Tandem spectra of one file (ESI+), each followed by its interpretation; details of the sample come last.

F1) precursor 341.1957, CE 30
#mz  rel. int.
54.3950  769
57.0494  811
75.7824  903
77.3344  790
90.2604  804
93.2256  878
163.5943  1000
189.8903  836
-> Tentative composition C18H29O6+. This scan alone may not settle the call. Much of the strong signal is not assigned to this ion. The spectrum may be mixed. RT = 1.5 min

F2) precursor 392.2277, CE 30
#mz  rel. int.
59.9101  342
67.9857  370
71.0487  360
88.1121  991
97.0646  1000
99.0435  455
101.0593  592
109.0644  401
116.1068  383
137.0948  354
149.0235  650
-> Tentative composition C18H34NO8+. Estimated probability 0.68. The spectrum may be mixed. RT = 1.5 min

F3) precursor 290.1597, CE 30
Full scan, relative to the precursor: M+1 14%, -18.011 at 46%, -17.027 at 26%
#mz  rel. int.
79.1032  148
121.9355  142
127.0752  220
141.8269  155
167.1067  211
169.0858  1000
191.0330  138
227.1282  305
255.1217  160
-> Neutral losses: H2O + NH3 to 255.1217. Ion C13H24NO6+, likely [M+NH4]+ of C13H20O6; structure open. Estimated probability 0.81. RT = 1.5 min

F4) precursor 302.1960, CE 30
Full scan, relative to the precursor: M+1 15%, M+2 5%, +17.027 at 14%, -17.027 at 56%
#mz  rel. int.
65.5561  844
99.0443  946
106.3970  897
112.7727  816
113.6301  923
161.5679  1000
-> Composition C15H28NO5+; not identified further. This scan alone may not settle the call. Much of the strong signal is not assigned to this ion. RT = 1.5 min

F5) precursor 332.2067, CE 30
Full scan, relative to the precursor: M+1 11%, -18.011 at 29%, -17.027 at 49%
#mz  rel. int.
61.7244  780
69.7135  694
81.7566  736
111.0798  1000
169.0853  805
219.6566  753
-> Tentative composition C16H30NO6+. This scan alone may not settle the call. Much of the strong signal is not assigned to this ion. RT = 1.5 min

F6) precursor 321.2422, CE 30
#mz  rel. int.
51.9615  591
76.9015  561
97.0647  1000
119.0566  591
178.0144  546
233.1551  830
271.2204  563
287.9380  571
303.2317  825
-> Neutral losses: H2O to 303.2317. Main product ions: 303.2317 C20H31O2+, 97.0647 C6H9O+. Tentative composition C20H33O3+. Much of the strong signal is not assigned to this ion. The spectrum may be mixed. RT = 1.5 min

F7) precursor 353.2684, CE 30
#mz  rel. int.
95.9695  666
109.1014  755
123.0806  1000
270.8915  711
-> Main product ions: 123.0806 C8H11O+, 109.1014 C8H13+. Tentative composition C21H37O4+. Estimated probability 0.54. The spectrum may be mixed. RT = 1.5 min

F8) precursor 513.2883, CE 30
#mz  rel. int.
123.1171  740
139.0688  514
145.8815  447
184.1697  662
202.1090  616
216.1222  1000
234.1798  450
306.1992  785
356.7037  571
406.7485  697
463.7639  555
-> Tentative composition C26H42NO9+. The selected precursor is its M+1 isotope peak. The spectrum may be mixed. RT = 1.5 min

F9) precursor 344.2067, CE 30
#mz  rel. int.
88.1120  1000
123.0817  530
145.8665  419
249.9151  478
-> Tentative composition C17H30NO6+. This scan alone may not settle the call. The spectrum may be mixed. RT = 1.5 min

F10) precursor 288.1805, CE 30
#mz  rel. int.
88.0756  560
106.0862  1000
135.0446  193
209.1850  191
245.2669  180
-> Fragment formulas: 135.0446 C8H7O2+, 106.0862 C4H12NO2+, 88.0756 C4H10NO+. Tentative composition C14H26NO5+. Estimated probability 0.80. The spectrum may be mixed. RT = 1.5 min

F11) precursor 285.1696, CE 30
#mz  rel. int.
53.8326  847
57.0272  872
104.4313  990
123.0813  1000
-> Tentative composition C15H25O5+. This scan alone may not settle the call. Much of the strong signal is not assigned to this ion. The spectrum may be mixed. RT = 1.5 min

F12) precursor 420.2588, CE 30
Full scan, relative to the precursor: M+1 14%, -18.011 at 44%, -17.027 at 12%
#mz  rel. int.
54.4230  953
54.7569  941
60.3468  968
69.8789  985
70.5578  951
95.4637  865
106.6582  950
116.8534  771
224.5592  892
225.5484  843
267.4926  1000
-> Composition C20H38NO8+; not identified further. This scan alone may not settle the call. Much of the strong signal is not assigned to this ion. RT = 1.5 min

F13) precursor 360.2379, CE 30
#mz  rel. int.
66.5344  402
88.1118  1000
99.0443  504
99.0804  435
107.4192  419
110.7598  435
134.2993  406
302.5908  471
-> Composition C18H34NO6+; not identified further. Much of the strong signal is not assigned to this ion. The spectrum may be mixed. RT = 1.5 min

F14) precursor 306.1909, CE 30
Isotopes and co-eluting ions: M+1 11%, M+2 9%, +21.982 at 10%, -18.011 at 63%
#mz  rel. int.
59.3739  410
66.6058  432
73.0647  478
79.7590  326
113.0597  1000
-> Tentative composition C14H28NO6+. This scan alone may not settle the call. Estimated probability 0.87. RT = 1.5 min

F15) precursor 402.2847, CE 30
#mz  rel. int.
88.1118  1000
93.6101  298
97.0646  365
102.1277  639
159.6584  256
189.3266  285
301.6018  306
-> Tentative composition C21H40NO6+. Estimated probability 0.51. The spectrum may be mixed. RT = 1.6 min

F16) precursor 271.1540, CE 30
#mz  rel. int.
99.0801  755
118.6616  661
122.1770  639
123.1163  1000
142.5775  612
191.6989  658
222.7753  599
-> Tentative composition C14H23O5+. This scan alone may not settle the call. Much of the strong signal is not assigned to this ion. The spectrum may be mixed. RT = 1.6 min

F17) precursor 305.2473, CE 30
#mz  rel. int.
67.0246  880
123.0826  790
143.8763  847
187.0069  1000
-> Composition C20H33O2+; not identified further. Another ion of the same compound would help confirm this. Much of the strong signal is not assigned to this ion. The spectrum may be mixed. RT = 1.6 min

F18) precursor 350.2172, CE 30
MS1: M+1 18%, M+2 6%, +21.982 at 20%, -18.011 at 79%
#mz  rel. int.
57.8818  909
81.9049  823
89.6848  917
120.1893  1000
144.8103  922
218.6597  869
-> Tentative composition C16H32NO7+. Another ion of the same compound would help confirm this. Much of the strong signal is not assigned to this ion. RT = 1.6 min

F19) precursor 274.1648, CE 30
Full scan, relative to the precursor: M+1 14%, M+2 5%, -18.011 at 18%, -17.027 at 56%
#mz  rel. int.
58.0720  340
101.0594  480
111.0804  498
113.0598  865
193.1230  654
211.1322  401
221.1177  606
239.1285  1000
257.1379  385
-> Neutral losses: NH3 to 257.1379, H2O + NH3 to 239.1285. Ion C13H24NO5+, likely [M+NH4]+ of C13H20O5; structure open. Estimated probability 0.95. RT = 1.6 min.
Possible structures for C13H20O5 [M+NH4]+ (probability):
0.20 CC1CC(C)(C2OC(=O)C(C)C(O)C2C)OC1=O
0.08 CC(=O)C1(C)CC2(O)CC(C)(C(C)=O)OC2(C)O1
0.72 other

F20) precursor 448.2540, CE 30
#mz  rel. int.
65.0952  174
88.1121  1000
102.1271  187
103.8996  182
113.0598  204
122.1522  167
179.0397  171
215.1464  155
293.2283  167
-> Tentative composition C21H38NO9+. Another ion of the same compound would help confirm this. Estimated probability 0.78. The spectrum may be mixed. RT = 1.6 min

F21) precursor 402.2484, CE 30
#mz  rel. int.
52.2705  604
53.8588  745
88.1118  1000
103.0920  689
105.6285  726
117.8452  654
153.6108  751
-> Tentative composition C20H36NO7+. Another ion of the same compound would help confirm this. Much of the strong signal is not assigned to this ion. The spectrum may be mixed. RT = 1.6 min

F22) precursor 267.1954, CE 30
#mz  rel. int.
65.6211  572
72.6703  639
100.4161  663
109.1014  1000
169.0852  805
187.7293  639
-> Composition C16H27O3+; not identified further. This scan alone may not settle the call. Much of the strong signal is not assigned to this ion. The spectrum may be mixed. RT = 1.6 min

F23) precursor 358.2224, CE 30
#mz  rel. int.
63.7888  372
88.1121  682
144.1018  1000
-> Tentative composition C18H32NO6+. This scan alone may not settle the call. Estimated probability 0.83. The spectrum may be mixed. RT = 1.6 min

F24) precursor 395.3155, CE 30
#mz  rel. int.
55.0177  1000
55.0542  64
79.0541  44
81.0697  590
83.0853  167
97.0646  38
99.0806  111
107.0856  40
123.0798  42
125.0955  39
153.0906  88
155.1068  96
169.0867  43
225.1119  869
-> Peaks explained: 225.1119 C12H17O4+, 55.0177 C3H3O+. Tentative composition C24H43O4+. Estimated probability 0.58. The spectrum may be mixed. RT = 1.6 min

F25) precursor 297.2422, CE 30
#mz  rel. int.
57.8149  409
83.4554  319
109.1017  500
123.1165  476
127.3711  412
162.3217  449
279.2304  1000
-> Neutral losses: H2O to 279.2304. Peaks explained: 279.2304 C18H31O2+, 109.1017 C8H13+. Ion C18H33O3+, likely [M+H]+ of C18H32O3; structure open. Estimated probability 0.73. The spectrum may be mixed. RT = 1.6 min

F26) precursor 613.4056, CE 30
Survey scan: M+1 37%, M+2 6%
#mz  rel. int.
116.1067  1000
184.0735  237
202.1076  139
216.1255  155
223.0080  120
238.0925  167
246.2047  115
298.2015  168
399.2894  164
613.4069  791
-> Ion C32H57N2O9+, likely [M+H]+ of C32H56N2O9; structure open. This scan alone may not settle the call. Estimated probability 0.72. RT = 1.6 min

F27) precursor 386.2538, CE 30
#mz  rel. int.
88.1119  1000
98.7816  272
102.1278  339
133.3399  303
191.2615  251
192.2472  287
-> Tentative composition C20H36NO6+. This scan alone may not settle the call. Estimated probability 0.80. The spectrum may be mixed. RT = 1.6 min

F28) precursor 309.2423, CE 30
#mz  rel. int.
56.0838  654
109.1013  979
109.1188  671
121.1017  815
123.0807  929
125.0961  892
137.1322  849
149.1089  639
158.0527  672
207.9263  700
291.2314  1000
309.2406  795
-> Neutral losses: H2O to 291.2314. Tentative composition C19H33O3+. May be an in-source fragment. Estimated probability 0.82. The spectrum may be mixed. RT = 1.6 min

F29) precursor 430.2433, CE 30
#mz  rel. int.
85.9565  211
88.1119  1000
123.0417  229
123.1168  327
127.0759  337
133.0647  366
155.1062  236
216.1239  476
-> Tentative composition C21H36NO8+. Likely class: Carboxylic acids and derivatives. This scan alone may not settle the call. Estimated probability 0.83. The spectrum may be mixed. RT = 1.6 min

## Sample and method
Species: Caenorhabditis elegans
Mass spectrometer: Thermo Orbitrap ID-X Tribrid
This injection: material: whole worms (day 1 adults); genotype: osm-8(dr170) mutant; time: day 1 adult; method: positive mode lipidomics, C18; medium: NGM plates with OP50, 51 mM NaCl; sample source: C.Elegans tissue
Data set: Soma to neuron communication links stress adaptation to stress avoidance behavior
